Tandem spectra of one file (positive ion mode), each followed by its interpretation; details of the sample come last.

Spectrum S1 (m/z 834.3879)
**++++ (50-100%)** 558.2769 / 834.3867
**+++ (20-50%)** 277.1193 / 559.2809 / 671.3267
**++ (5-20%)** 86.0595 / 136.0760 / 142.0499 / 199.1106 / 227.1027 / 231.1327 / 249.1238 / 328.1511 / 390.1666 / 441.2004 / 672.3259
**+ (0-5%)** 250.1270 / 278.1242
Low-mass fragments fit 142.0499 C6H8NO3+, 136.0760 C8H10NO+. Eluted at 2.6 min.

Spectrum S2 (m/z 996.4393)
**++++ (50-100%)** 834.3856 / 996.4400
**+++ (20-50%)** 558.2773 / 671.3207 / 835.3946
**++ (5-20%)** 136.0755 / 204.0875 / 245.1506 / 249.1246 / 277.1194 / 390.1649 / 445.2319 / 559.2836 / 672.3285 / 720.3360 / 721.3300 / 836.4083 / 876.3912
Neutral losses: C6H10O5 to 834.3856. Low-mass fragments fit 136.0755 C8H10NO+. Eluted at 2.7 min.

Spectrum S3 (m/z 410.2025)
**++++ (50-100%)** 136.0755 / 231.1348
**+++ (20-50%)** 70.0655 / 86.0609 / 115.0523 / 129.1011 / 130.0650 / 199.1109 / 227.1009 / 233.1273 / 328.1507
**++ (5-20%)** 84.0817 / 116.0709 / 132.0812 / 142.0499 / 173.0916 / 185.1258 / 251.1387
Low-mass fragments fit 142.0499 C6H8NO3+, 136.0755 C8H10NO+, 132.0812 C9H10N+, 130.0650 C9H8N+, 116.0709 C5H10NO2+, 70.0655 C4H8N+. Eluted at 2.7 min.

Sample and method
Species: Acinonyx jubatus
Mass spectrometer: maXis
Preparation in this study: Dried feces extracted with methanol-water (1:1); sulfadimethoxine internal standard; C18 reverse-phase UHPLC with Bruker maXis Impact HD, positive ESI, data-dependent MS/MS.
Health: healthy
Treatment: original diet (Special Beef)
Material: feces
Method: C18 positive ESI maXis
Title: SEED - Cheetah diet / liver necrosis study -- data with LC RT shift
